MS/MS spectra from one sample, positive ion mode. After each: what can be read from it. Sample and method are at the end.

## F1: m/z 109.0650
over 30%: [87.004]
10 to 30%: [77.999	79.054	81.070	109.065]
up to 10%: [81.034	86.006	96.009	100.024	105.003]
The ion is C7H9O+. Another ion of the same compound would help confirm this. Much of the strong signal is not assigned to this ion. Elutes at 44 s.

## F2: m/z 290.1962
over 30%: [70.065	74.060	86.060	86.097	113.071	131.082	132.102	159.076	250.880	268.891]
Tentative composition C14H28NO5+. This spectrum alone may not be enough to confirm it. Estimated probability 0.75. Elutes at 46 s.

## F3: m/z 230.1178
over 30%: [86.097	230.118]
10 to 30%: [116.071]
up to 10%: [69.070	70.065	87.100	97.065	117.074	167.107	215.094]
Likely formula C14H15NO2 ([M+H]+, ion C14H16NO2+). Elutes at 46 s.

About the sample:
Species: Homo sapiens
Mass spectrometer: Q Exactive
Study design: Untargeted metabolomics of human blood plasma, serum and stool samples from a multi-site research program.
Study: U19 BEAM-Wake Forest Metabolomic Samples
